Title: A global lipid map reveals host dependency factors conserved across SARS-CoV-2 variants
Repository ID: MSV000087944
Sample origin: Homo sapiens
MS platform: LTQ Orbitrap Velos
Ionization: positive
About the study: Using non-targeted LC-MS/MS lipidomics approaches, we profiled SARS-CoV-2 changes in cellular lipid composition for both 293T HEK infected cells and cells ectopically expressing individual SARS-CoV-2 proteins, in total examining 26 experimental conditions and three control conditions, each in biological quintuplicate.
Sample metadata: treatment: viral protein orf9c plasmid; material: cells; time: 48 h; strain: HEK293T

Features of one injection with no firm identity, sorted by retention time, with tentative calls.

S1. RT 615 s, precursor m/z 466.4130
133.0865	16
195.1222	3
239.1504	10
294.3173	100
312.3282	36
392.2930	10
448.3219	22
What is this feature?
Best ion formula, uncertain: C25H56NO6+. Much of the strong signal is not assigned to this ion.

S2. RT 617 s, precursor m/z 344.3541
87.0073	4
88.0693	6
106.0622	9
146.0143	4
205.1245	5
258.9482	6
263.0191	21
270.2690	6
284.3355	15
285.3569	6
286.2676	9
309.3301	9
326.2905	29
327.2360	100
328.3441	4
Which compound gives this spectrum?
Best ion formula, uncertain: C21H46NO2+. Much of the strong signal is not assigned to this ion.

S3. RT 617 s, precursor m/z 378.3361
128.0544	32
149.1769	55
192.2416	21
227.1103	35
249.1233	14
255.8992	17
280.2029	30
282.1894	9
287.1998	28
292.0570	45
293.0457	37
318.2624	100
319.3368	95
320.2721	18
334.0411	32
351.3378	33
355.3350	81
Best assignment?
Best ion formula, uncertain: C22H45NNaO2+. Another ion of the same compound would help confirm this. Much of the strong signal is not assigned to this ion.

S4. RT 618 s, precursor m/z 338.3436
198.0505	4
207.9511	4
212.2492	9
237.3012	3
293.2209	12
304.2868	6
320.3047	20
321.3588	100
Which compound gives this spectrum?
Best ion formula, uncertain: C22H44NO+. Another ion of the same compound would help confirm this. Much of the strong signal is not assigned to this ion.

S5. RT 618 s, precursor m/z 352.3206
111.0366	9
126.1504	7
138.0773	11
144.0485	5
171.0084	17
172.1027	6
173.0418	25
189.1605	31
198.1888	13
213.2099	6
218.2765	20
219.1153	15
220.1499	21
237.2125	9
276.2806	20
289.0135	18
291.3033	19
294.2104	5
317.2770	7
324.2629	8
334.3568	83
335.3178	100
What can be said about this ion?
Best ion formula, uncertain: C20H43NNaO2+. Another ion of the same compound would help confirm this. Much of the strong signal is not assigned to this ion.

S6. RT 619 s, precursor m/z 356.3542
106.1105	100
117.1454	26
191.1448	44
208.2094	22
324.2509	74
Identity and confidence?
Ion formula C22H46NO2+; adduct and structure open. Much of the strong signal is not assigned to this ion.

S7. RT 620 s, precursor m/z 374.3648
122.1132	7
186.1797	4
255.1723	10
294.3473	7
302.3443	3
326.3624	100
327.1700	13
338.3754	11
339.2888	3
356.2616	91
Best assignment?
Ion formula C22H48NO3+; adduct and structure open. This scan alone may not settle the call. Much of the strong signal is not assigned to this ion.

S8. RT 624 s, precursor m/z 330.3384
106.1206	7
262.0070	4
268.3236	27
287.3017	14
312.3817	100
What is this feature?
Likely formula C20H40O2 ([M+NH4]+, ion C20H44NO2+). Much of the strong signal is not assigned to this ion.

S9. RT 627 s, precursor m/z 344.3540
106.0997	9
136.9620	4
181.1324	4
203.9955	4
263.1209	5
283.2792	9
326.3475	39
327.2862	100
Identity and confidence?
Best ion formula, uncertain: C21H46NO2+. This scan alone may not settle the call. Much of the strong signal is not assigned to this ion.

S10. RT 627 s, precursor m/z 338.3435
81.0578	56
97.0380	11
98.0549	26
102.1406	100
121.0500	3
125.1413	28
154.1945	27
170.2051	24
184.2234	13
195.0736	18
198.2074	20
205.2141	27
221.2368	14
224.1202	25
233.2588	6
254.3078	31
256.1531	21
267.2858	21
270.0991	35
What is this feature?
Best ion formula, uncertain: C22H44NO+. This scan alone may not settle the call. Much of the strong signal is not assigned to this ion.

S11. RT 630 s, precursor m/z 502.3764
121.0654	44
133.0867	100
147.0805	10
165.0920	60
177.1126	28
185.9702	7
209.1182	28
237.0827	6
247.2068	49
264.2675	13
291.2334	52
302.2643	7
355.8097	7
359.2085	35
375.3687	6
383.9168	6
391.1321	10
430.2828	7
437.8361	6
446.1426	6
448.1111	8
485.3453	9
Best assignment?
Tentatively CCCCCCCCCc1ccc(OCCOCCOCCOCCOCCOCCO)cc1 or a related isomer (C27H48O7, [M+NH4]+). Confidence 0.51.
Structure candidates for C27H48O7 [M+NH4]+, most likely first: CCCCCCCCCc1ccc(OCCOCCOCCOCCOCCOCCO)cc1: 37% | CCCCCCC(C)(C)c1ccc(OCCOCCOCCOCCOCCOCCO)cc1: 29% | CCC(C)CCC(CC)c1ccc(OCCOCCOCCOCCOCCOCCO)cc1: 4% | not listed: 30%
Peak formulas, by exact mass: 121.0654 C8H9O+ | 147.0805 C10H11O+ | 165.0920 C10H13O2+ | 209.1182 C12H17O3+ | 247.2068 C17H27O+ | 359.2085 C18H31O7+ loss of C9H21N | 430.2828 C22H40NO7+ loss of C5H12

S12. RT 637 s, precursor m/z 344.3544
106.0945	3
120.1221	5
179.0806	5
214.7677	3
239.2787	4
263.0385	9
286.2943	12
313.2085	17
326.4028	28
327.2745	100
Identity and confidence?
Ion formula C21H46NO2+; adduct and structure open. This scan alone may not settle the call. Much of the strong signal is not assigned to this ion.

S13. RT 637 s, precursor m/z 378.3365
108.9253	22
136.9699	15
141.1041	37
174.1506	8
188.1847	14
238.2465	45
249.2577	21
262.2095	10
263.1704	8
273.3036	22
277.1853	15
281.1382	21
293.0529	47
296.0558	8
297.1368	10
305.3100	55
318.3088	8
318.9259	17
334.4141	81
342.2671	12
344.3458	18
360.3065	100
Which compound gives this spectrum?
Ion formula C22H45NNaO2+; adduct and structure open. Another ion of the same compound would help confirm this. Much of the strong signal is not assigned to this ion.

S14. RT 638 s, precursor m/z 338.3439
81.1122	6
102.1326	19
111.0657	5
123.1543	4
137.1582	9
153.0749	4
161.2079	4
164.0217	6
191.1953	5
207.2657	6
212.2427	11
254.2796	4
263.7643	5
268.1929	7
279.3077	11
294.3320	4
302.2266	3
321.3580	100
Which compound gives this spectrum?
Best ion formula, uncertain: C22H44NO+. This scan alone may not settle the call. Much of the strong signal is not assigned to this ion.

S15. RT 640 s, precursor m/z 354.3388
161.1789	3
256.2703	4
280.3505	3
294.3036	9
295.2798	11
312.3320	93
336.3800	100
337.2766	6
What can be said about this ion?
Best ion formula, uncertain: C22H44NO2+. This scan alone may not settle the call. Much of the strong signal is not assigned to this ion.

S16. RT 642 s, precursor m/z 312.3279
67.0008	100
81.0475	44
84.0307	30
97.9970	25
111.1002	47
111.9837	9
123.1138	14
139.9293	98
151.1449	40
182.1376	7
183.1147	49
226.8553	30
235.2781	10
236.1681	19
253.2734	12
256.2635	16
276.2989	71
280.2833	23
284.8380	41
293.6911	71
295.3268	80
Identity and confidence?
Ion formula C20H42NO+; adduct and structure open. This scan alone may not settle the call. Much of the strong signal is not assigned to this ion.

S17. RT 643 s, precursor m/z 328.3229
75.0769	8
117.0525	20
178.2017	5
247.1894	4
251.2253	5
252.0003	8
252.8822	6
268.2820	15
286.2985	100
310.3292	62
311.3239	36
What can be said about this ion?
Best ion formula, uncertain: C20H42NO2+. Much of the strong signal is not assigned to this ion.

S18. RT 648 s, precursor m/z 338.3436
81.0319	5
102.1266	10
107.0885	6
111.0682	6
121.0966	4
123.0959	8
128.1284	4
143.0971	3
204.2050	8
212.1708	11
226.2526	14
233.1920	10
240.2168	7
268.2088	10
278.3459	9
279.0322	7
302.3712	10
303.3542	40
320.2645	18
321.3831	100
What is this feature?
Best ion formula, uncertain: C22H44NO+. This scan alone may not settle the call. Much of the strong signal is not assigned to this ion.

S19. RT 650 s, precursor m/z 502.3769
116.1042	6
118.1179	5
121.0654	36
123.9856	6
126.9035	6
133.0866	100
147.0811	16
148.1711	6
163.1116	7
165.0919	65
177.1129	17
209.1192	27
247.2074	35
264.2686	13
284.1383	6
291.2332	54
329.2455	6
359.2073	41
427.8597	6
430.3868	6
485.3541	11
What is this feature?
Tentatively CCCCCCCCCc1ccc(OCCOCCOCCOCCOCCOCCO)cc1 or a related isomer (C27H48O7, [M+NH4]+). Confidence 0.51.
Structure candidates for C27H48O7 [M+NH4]+, most likely first: CCCCCCCCCc1ccc(OCCOCCOCCOCCOCCOCCO)cc1: 37% | CCCCCCC(C)(C)c1ccc(OCCOCCOCCOCCOCCOCCO)cc1: 29% | CCC(C)CCC(CC)c1ccc(OCCOCCOCCOCCOCCOCCO)cc1: 4% | not listed: 30%
Peak formulas, by exact mass: 121.0654 C8H9O+ | 147.0811 C10H11O+ | 165.0919 C10H13O2+ | 209.1192 C12H17O3+ | 247.2074 C17H27O+

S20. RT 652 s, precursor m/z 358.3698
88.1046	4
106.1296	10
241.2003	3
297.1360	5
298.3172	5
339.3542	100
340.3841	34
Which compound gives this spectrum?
Best ion formula, uncertain: C22H48NO2+.

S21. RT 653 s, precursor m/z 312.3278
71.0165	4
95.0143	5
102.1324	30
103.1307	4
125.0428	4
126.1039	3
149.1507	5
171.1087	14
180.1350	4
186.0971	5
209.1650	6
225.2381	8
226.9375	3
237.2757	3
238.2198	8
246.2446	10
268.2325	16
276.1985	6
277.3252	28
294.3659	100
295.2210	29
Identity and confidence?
Best ion formula, uncertain: C20H42NO+. This scan alone may not settle the call. Much of the strong signal is not assigned to this ion.

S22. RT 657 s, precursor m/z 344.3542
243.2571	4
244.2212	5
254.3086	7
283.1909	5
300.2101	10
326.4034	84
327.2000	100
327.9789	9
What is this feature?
Best ion formula, uncertain: C21H46NO2+. This scan alone may not settle the call. Much of the strong signal is not assigned to this ion.
